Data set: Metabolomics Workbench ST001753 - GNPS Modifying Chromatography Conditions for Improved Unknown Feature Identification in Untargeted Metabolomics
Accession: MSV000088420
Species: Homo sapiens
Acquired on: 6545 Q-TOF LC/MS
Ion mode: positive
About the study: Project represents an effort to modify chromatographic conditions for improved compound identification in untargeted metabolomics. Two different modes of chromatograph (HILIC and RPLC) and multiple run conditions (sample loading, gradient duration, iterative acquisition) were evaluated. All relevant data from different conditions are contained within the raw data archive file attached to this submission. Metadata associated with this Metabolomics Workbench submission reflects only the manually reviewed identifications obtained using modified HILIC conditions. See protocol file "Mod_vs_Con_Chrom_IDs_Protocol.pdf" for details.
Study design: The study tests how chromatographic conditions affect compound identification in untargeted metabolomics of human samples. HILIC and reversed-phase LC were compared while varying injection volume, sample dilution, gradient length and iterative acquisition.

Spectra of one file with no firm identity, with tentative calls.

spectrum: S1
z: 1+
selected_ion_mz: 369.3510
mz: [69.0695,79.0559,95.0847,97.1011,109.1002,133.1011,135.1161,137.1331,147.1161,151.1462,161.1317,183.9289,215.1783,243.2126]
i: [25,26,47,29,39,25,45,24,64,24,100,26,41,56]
Fragments with one fitting formula: 161.1317 C12H17+, 147.1161 C11H15+, 137.1331 C10H17+, 135.1161 C10H15+, 133.1011 C10H13+, 109.1002 C8H13+, 97.1011 C7H13+, 95.0847 C7H11+, 69.0695 C5H9+. No confident formula. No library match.

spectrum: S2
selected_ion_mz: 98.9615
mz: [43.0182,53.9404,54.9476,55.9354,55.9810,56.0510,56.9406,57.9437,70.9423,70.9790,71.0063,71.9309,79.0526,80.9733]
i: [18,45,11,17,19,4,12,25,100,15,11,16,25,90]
Likely inorganic or metal-containing ion.

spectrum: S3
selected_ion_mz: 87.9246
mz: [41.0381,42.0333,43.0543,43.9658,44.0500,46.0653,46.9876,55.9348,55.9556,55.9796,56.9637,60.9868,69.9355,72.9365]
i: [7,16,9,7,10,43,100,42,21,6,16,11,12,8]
No confident formula. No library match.

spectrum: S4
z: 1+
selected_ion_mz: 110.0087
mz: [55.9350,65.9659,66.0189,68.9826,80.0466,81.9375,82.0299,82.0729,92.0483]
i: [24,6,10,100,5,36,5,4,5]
Likely inorganic or metal-containing ion.

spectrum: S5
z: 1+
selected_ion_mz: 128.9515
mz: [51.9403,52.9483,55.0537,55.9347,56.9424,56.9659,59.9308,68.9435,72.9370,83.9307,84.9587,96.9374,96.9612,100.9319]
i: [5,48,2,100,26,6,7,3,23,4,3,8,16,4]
Likely inorganic or metal-containing ion.

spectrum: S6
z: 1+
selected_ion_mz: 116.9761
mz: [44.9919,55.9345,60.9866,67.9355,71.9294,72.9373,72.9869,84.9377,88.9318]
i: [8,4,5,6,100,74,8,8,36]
Likely inorganic or metal-containing ion.

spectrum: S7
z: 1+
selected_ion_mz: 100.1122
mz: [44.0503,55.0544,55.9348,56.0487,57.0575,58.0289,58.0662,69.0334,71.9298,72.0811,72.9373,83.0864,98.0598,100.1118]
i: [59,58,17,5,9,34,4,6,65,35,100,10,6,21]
Ion C6H14N+, likely [M+H]+ of C6H13N; structure open. Much of the strong signal is not assigned to this ion.

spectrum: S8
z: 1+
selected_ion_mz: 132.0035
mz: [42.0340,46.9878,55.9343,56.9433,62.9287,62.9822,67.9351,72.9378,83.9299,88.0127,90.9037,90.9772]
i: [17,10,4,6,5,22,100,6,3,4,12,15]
Likely inorganic or metal-containing ion.

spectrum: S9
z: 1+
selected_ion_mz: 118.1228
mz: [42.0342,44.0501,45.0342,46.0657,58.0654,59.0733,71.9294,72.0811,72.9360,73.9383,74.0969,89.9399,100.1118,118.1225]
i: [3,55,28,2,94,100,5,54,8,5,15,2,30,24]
[M+H]+ of C6H15NO, probably N,N-Diethylethanolamine, CCN(CC)CCO. Class: Organonitrogen compounds.
Peak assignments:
44.0501 C2H6N+ loss of C4H10O
45.0342 C2H5O+ loss of C4H11N
58.0654 C3H8N+ loss of C3H8O
72.0811 C4H10N+ loss of C2H6O
74.0969 C4H12N+ loss of C2H4O
100.1118 C6H14N+ loss of H2O
118.1225 C6H16NO+ (precursor)
Candidates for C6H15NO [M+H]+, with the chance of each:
N,N-Diethylethanolamine, CCN(CC)CCO (0.80)
other (0.20)

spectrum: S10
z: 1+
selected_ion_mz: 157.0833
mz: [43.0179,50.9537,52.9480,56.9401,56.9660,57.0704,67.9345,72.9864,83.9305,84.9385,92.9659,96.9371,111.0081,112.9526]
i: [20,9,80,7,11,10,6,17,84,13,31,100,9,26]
Likely inorganic or metal-containing ion.

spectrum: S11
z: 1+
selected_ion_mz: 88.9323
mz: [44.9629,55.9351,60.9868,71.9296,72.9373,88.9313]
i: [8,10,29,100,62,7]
Likely inorganic or metal-containing ion.

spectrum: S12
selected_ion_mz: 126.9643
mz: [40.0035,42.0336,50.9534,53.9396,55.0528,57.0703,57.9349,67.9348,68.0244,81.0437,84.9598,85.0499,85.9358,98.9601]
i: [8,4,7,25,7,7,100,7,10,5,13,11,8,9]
Likely inorganic or metal-containing ion.

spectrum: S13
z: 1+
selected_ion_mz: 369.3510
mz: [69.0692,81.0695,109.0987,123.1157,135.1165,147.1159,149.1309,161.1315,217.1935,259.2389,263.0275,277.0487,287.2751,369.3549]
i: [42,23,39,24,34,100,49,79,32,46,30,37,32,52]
Fragments with one fitting formula: 161.1315 C12H17+, 147.1159 C11H15+, 135.1165 C10H15+, 81.0695 C6H9+, 69.0692 C5H9+. No confident formula. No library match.

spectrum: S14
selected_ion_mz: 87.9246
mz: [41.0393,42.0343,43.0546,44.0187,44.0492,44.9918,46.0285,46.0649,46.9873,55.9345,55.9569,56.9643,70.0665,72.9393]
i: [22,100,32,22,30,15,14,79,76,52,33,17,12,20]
No confident formula. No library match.

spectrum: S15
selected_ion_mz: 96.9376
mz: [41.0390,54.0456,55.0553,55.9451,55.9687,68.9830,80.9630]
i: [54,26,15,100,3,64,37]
Likely inorganic or metal-containing ion.
